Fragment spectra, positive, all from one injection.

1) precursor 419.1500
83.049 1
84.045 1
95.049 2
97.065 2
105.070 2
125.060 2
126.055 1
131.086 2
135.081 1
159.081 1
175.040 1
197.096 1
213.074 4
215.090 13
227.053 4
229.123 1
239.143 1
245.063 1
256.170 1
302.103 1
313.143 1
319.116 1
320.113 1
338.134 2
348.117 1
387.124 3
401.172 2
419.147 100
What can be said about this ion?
Neutral losses: CH4O to 387.124. Fragments with one fitting formula: 135.081 C9H11O+, 131.086 C10H11+, 126.055 C6H8NO2+, 125.060 C7H9O2+, 105.070 C8H9+, 97.065 C6H9O+, 95.049 C6H7O+, 84.045 C4H6NO+, 83.049 C5H7O+. No confident formula. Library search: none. Retention 3.8 min.

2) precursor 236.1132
86.097 2
117.055 4 C5H9O3+
159.065 100 C7H11O4+
190.123 3
204.102 7
204.122 3
218.117 4
Which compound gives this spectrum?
Likely triacetin, CC(=O)OCC(COC(C)=O)OC(C)=O (C9H14O6, [M+NH4]+). Confidence 0.80. Retention 3.8 min.
Candidates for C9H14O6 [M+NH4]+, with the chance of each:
triacetin, CC(=O)OCC(COC(C)=O)OC(C)=O: 0.80
1,1-diacetyloxypropan-2-yl acetate, CC(=O)OC(C)C(OC(C)=O)OC(C)=O: 0.04
something else: 0.16

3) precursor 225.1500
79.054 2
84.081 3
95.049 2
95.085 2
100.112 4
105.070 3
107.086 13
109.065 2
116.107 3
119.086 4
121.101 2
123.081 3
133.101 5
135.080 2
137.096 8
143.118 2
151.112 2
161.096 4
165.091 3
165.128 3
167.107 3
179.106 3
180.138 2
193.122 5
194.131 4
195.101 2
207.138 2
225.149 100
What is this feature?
Neutral losses: C2H4O2 to 165.128. Fragments with one fitting formula: 165.128 C11H17O+, 151.112 C10H15O+, 137.096 C9H13O+, 135.080 C9H11O+, 133.101 C10H13+, 123.081 C8H11O+, 121.101 C9H13+, 119.086 C9H11+, 109.065 C7H9O+, 107.086 C8H11+, 105.070 C8H9+, 95.085 C7H11+, 95.049 C6H7O+, 79.054 C6H7+. No confident formula. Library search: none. Retention 3.9 min.

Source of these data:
Study organism: Coral reef
Study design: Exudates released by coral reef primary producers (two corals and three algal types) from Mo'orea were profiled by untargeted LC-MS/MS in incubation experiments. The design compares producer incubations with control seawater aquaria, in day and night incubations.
Preparation in this study: Solid-phase extraction of dissolved organic matter from seawater incubations; LC-MS/MS on Q Exactive; feature-based molecular networking with MZmine2.
This injection: material: seawater exudate (dissolved organic matter); setting: coral reef, Mo'orea (mesocosm incubation)
Title: IIN - Coral Reef Metabolites Moorea
Tags: GNPS, iin, coral reef, Moorea
